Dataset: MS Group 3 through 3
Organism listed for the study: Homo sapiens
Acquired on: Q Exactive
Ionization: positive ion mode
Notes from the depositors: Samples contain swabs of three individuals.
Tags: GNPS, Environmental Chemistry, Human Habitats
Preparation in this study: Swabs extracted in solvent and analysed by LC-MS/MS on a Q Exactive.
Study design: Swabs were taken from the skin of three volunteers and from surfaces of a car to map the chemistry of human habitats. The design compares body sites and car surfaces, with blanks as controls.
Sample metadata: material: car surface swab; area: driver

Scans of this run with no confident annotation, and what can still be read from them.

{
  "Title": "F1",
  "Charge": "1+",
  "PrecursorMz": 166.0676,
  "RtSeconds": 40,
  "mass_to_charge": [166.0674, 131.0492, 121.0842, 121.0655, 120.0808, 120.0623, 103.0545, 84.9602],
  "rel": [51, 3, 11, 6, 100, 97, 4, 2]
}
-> Precursor loses CH2O2 to 120.0623. Low-mass fragments fit 120.0808 C8H10N+. Possible markers: 120.0808 (phenylalanine immonium). Formula: undetermined. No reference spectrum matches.

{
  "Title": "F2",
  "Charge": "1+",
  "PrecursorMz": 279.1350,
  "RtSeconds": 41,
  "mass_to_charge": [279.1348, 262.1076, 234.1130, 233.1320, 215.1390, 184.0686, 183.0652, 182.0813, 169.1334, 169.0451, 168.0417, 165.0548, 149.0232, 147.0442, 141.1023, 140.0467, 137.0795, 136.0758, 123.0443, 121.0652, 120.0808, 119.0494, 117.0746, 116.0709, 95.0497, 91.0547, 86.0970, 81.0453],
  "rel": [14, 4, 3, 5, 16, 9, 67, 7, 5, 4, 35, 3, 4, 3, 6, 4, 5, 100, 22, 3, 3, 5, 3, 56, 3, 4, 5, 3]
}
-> [M+H]+ of C14H18N2O4; a weak lead is tyrosyl-proline, NC(Cc1ccc(O)cc1)C(=O)N1CCCC1C(=O)O or something close to it.
Assigned peaks: 279.1348: C14H19N2O4+ precursor; 183.0652: C9H11O4+; 182.0813: C9H12NO3+; 168.0417: C8H8O4+•; 141.1023: C7H13N2O+; 136.0758: C8H10NO+; 123.0443: C7H7O2+; 119.0494: C8H7O+; 116.0709: C5H10NO2+; 86.0970: C5H12N+
Chance of each structure for C14H18N2O4 [M+H]+: 0.32 tyrosyl-proline, NC(Cc1ccc(O)cc1)C(=O)N1CCCC1C(=O)O; 0.68 other

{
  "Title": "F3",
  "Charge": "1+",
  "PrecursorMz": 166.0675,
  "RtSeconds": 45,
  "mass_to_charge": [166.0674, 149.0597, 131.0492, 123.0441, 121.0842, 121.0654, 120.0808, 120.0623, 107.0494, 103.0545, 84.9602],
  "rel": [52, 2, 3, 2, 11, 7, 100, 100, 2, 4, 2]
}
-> Precursor loses CH2O2 to 120.0623. Low-mass fragments fit 120.0808 C8H10N+. Possible markers: 120.0808 (phenylalanine immonium). Formula: undetermined. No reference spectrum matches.

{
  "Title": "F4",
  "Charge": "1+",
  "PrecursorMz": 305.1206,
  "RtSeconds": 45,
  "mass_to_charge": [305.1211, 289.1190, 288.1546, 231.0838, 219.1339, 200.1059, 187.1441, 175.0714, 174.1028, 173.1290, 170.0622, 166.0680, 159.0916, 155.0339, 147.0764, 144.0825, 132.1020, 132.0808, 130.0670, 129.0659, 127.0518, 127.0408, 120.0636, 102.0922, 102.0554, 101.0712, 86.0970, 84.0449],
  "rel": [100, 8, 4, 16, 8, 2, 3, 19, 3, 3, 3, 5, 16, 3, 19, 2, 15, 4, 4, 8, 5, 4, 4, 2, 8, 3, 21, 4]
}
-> Low-mass fragments fit 147.0764 C5H11N2O3+, 132.1020 C6H14NO2+, 129.0659 C5H9N2O2+, 102.0922 C5H12NO+, 102.0554 C4H8NO2+, 101.0712 C4H9N2O+, 86.0970 C5H12N+, 84.0449 C4H6NO+. Possible markers: 86.0970 (leucine or isoleucine immonium), 84.0449 (glutamate or glutamine fragment). Formula: undetermined. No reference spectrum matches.

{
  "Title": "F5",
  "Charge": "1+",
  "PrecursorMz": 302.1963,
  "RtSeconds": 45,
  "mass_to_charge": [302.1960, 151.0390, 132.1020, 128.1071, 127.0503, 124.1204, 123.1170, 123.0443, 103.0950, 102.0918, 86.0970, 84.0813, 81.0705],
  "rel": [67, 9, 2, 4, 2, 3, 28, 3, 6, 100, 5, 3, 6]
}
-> [M+H]+ of C15H27NO5, probably CC1(C)CC(OC(=O)CCC(=O)O)CC(C)(C)N1CCO.
Assigned peaks: 302.1960: C15H28NO5+ precursor; 151.0390: C8H7O3+; 123.1170: C9H15+; 102.0918: C5H12NO+; 86.0970: C5H12N+; 81.0705: C6H9+
Chance of each structure for C15H27NO5 [M+H]+: 0.71 CC1(C)CC(OC(=O)CCC(=O)O)CC(C)(C)N1CCO; 0.29 other

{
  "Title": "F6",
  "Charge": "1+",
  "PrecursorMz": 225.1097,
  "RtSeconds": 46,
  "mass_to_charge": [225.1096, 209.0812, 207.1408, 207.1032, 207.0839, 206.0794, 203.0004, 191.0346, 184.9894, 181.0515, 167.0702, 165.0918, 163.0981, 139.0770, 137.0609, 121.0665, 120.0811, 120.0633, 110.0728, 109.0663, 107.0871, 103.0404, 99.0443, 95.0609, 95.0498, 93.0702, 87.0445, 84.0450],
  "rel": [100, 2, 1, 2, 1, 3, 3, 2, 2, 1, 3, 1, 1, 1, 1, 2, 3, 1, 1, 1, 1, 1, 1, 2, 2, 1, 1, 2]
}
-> Low-mass fragments fit 120.0811 C8H10N+, 99.0443 C5H7O2+, 95.0609 C5H7N2+, 87.0445 C4H7O2+. Possible markers: 120.0811 (phenylalanine immonium). Formula: undetermined. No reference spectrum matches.

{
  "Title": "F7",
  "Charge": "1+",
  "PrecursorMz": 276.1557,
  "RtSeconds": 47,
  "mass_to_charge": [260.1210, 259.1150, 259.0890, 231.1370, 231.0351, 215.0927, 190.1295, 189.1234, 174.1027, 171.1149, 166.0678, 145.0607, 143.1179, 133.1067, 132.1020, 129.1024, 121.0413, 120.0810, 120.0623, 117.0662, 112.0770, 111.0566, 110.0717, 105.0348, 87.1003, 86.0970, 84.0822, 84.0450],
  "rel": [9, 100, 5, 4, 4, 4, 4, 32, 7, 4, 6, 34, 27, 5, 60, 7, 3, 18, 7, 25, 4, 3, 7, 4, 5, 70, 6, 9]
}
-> Ion C11H22N3O5+, likely [M+H]+ of C11H21N3O5; structure open.
Assigned peaks: 189.1234: C8H17N2O3+; 174.1027: C10H12N3+; 145.0607: C5H9N2O3+; 143.1179: C7H15N2O+; 132.1020: C6H14NO2+; 129.1024: C6H13N2O+; 120.0810: C8H10N+; 117.0662: C4H9N2O2+; 110.0717: C5H8N3+; 86.0970: C5H12N+; 84.0450: C4H6NO+

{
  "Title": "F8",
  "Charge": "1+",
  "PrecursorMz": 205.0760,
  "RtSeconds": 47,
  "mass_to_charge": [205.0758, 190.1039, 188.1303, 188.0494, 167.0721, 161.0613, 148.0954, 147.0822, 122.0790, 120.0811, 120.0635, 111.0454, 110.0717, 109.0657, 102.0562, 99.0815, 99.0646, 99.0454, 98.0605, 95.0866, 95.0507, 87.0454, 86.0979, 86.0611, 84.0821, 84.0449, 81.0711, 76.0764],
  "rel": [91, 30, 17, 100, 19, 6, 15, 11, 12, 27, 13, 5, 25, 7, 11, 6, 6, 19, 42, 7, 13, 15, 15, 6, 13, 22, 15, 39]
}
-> Precursor loses NH3 to 188.0494. Tentative formulas, best first: C6H13N4O2S+ (score 0.73, explains 52%). If right, neutral C6H12N4O2S, [M+H]+. Under C6H13N4O2S+: assigned ions: 188.0494 C6H10N3O2S+, 110.0717 C5H8N3+, 98.0605 C5H8NO+, 84.0449 C4H6NO+, 76.0764 C3H10NO+. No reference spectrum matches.

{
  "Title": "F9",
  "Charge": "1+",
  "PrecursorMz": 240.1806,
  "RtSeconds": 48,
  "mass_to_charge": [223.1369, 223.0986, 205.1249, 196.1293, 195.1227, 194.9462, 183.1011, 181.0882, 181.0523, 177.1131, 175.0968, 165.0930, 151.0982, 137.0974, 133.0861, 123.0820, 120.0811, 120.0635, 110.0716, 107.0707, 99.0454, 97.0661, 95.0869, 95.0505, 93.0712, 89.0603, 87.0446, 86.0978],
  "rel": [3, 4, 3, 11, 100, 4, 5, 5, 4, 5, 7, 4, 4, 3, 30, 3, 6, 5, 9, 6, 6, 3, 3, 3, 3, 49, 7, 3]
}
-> [M+NH4]+ of C10H22O5; best candidate, uncertain: 3,6,9,12-Tetraoxatetradecan-1-ol, CCOCCOCCOCCOCCO.
Assigned peaks: 195.1227: C8H19O5+; 107.0707: C4H11O3+; 89.0603: C4H9O2+; 87.0446: C4H7O2+
Chance of each structure for C10H22O5 [M+NH4]+: 0.70 3,6,9,12-Tetraoxatetradecan-1-ol, CCOCCOCCOCCOCCO; 0.30 other

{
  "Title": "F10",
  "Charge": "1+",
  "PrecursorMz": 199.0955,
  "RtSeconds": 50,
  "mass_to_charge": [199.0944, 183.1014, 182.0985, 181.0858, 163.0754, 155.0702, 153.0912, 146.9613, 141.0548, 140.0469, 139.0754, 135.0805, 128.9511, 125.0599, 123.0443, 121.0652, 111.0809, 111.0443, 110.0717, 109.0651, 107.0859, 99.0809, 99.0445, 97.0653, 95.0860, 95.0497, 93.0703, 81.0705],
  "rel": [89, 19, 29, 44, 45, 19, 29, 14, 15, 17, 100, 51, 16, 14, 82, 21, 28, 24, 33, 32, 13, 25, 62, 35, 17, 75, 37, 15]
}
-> Precursor loses H2O to 181.0858, 2 H2O to 163.0754, C2H4O2 to 139.0754, CH2O2 + H2O to 135.0805. Low-mass fragments fit 141.0548 C7H9O3+, 135.0805 C9H11O+, 125.0599 C7H9O2+, 123.0443 C7H7O2+, 121.0652 C8H9O+, 111.0809 C7H11O+, 111.0443 C6H7O2+, 109.0651 C7H9O+, 107.0859 C8H11+, 99.0809 C6H11O+, 99.0445 C5H7O2+, 97.0653 C6H9O+, 95.0860 C7H11+, 95.0497 C6H7O+, 93.0703 C7H9+, 81.0705 C6H9+. Formula: undetermined. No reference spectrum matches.

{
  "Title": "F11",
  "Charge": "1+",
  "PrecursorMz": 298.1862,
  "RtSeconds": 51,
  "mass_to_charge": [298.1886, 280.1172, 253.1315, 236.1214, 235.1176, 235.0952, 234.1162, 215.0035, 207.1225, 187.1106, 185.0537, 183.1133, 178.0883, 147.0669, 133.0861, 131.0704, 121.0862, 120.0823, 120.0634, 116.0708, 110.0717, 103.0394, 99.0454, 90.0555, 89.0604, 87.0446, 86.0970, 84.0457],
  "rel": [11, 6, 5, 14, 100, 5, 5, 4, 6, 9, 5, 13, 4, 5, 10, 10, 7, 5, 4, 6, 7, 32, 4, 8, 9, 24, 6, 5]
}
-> Tentative composition C12H28NO7+.
Assigned peaks: 298.1886: C12H28NO7+ precursor; 235.1176: C10H19O6+; 207.1225: C9H19O5+; 131.0704: C6H11O3+; 121.0862: C5H13O3+; 103.0394: C4H7O3+; 89.0604: C4H9O2+; 87.0446: C4H7O2+

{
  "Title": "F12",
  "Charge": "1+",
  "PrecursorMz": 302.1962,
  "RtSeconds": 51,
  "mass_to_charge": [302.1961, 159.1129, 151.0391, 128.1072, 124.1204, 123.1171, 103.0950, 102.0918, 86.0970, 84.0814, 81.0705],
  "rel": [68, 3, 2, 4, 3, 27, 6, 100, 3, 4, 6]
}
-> [M+H]+ of C15H27NO5; best candidate, uncertain: CC1(C)CC(OC(=O)CCC(=O)O)CC(C)(C)N1CCO.
Assigned peaks: 302.1961: C15H28NO5+ precursor; 123.1171: C9H15+; 102.0918: C5H12NO+; 81.0705: C6H9+
Chance of each structure for C15H27NO5 [M+H]+: 0.66 CC1(C)CC(OC(=O)CCC(=O)O)CC(C)(C)N1CCO; 0.05 CC1(C)CC(O)CC(C)(C)N1CCOC(=O)CCC(=O)O; 0.04 CCON1C(C)(C)CC(OC(=O)CCC(=O)O)CC1(C)C; 0.03 CC(O)N1C(C)(C)CC(OC(=O)CCC(=O)O)CC1(C)C; 0.22 other

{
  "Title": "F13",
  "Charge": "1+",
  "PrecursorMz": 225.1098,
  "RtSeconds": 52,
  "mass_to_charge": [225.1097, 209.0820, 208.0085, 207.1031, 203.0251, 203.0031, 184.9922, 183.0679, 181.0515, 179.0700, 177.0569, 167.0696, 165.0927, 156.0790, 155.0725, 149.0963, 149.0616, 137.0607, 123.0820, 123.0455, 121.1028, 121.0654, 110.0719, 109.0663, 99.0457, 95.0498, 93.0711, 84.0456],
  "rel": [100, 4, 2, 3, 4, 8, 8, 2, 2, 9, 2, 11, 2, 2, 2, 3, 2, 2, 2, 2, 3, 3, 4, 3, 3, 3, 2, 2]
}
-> Tentative composition C10H18NaO4+. A better scan would help confirm this.

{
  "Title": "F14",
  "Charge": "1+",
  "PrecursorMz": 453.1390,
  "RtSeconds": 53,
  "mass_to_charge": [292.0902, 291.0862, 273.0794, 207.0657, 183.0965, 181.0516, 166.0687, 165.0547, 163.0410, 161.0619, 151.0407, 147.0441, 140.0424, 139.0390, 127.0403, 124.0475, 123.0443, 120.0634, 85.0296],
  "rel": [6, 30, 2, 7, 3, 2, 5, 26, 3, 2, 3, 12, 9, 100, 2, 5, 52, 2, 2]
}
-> [M+H]+ of C21H24O11; a weak lead is Catechin 7-O-glucopyranoside, OCC1OC(Oc2cc(O)c3c(c2)OC(c2ccc(O)c(O)c2)C(O)C3)C(O)C(O)C1O or something close to it.
Assigned peaks: 291.0862: C15H15O6+; 207.0657: C11H11O4+; 165.0547: C9H9O3+; 147.0441: C9H7O2+; 139.0390: C7H7O3+; 123.0443: C7H7O2+
Chance of each structure for C21H24O11 [M+H]+: 0.50 Catechin 7-O-glucopyranoside, OCC1OC(Oc2cc(O)c3c(c2)OC(c2ccc(O)c(O)c2)C(O)C3)C(O)C(O)C1O; 0.17 Catechin-5-O-glucoside, OCC1OC(Oc2cc(O)cc3c2CC(O)C(c2ccc(O)c(O)c2)O3)C(O)C(O)C1O; 0.07 Catechin 4'-O-glucopyranoside, OCC1OC(Oc2ccc(C3Oc4cc(O)cc(O)c4CC3O)cc2O)C(O)C(O)C1O; 0.05 Catechin 3'-glucoside, OCC1OC(Oc2cc(C3Oc4cc(O)cc(O)c4CC3O)ccc2O)C(O)C(O)C1O; 0.21 other

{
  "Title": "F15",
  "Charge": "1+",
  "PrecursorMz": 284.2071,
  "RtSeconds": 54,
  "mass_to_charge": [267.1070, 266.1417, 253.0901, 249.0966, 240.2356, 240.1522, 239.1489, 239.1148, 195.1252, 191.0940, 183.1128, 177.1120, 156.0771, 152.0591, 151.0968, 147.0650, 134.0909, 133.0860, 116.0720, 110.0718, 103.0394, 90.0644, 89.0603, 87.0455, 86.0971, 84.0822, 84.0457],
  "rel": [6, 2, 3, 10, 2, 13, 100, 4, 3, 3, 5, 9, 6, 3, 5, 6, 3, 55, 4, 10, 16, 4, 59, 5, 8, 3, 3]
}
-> [M+NH4]+ of C12H26O6; best candidate, uncertain: 3,6,9,12,15-Pentaoxaheptadecan-1-ol, CCOCCOCCOCCOCCOCCO.
Assigned peaks: 239.1489: C10H23O6+; 151.0968: C6H15O4+; 147.0650: C6H11O4+; 103.0394: C4H7O3+; 89.0603: C4H9O2+
Chance of each structure for C12H26O6 [M+NH4]+: 0.52 3,6,9,12,15-Pentaoxaheptadecan-1-ol, CCOCCOCCOCCOCCOCCO; 0.48 other

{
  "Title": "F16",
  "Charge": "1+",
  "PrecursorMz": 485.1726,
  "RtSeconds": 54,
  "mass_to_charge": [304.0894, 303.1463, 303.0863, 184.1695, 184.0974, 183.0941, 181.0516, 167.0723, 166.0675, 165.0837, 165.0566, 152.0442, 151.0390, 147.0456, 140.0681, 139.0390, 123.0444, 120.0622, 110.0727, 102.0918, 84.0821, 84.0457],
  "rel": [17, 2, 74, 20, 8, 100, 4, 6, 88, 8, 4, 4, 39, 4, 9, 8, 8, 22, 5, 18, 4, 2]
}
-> Low-mass fragments fit 139.0390 C7H7O3+, 123.0444 C7H7O2+, 102.0918 C5H12NO+. Formula: undetermined. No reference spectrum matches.

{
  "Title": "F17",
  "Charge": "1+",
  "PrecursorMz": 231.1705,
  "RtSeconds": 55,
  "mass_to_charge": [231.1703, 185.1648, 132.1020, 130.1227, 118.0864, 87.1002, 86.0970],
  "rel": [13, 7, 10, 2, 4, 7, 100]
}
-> Ion C11H23N2O3+, likely [M+H]+ of C11H22N2O3; structure open. Class: Carboxylic acids and derivatives.
Assigned peaks: 231.1703: C11H23N2O3+ precursor; 185.1648: C10H21N2O+; 132.1020: C6H14NO2+; 118.0864: C5H12NO2+; 86.0970: C5H12N+
Chance of each structure for C11H22N2O3 [M+H]+: 0.30 CCCCNCC(=O)NC(C(=O)O)C(C)C; 0.12 Leucylvaline, CC(C)CC(N)C(=O)NC(C(=O)O)C(C)C; 0.07 H-Ile-Val-OH, CCC(C)C(N)C(=O)NC(C(=O)O)C(C)C; 0.04 Valylleucine, CC(C)CC(NC(=O)C(N)C(C)C)C(=O)O; 0.47 other

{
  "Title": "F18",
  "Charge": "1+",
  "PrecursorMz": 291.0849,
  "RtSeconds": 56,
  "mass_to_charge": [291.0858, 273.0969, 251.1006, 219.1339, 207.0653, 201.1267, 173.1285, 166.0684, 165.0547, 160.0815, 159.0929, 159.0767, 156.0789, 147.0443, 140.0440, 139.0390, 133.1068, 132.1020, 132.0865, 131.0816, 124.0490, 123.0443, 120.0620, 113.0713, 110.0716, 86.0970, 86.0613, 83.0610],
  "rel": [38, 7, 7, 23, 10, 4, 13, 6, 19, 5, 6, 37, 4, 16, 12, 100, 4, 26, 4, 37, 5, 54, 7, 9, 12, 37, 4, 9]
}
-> Low-mass fragments fit 159.0767 C6H11N2O3+, 132.1020 C6H14NO2+, 131.0816 C5H11N2O2+, 123.0443 C7H7O2+, 113.0713 C5H9N2O+, 86.0970 C5H12N+, 83.0610 C4H7N2+. Possible markers: 86.0970 (leucine or isoleucine immonium). Formula: undetermined. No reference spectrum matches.

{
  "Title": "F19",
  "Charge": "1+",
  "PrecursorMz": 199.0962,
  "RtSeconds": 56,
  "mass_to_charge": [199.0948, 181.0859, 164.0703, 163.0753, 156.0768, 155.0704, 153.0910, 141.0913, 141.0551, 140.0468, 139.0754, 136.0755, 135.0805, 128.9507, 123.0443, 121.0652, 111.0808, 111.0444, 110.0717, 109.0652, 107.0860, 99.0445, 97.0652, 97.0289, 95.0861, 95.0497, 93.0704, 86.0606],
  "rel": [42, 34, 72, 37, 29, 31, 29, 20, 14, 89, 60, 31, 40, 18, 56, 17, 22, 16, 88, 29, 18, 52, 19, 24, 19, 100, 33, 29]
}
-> Ion C10H15O4+, likely [M+H]+ of C10H14O4; structure open. A better scan would help confirm this.
Assigned peaks: 199.0948: C10H15O4+ precursor; 181.0859: C10H13O3+; 163.0753: C10H11O2+; 155.0704: C8H11O3+; 153.0910: C9H13O2+; 141.0913: C8H13O2+; 141.0551: C7H9O3+; 140.0468: C7H8O3+•; 139.0754: C8H11O2+; 135.0805: C9H11O+; 123.0443: C7H7O2+; 121.0652: C8H9O+; 111.0808: C7H11O+; 111.0444: C6H7O2+; 109.0652: C7H9O+; 107.0860: C8H11+; 99.0445: C5H7O2+; 97.0652: C6H9O+; 97.0289: C5H5O2+; 95.0861: C7H11+; 95.0497: C6H7O+; 93.0704: C7H9+
